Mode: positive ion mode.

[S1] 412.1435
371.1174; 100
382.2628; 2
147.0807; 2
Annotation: Ion formula probably C24H24NNaO2P+. Another ion of the same compound would help confirm this.
Peak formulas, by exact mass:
- 371.1174 C22H21NaO2P+ (C2H3N lost)
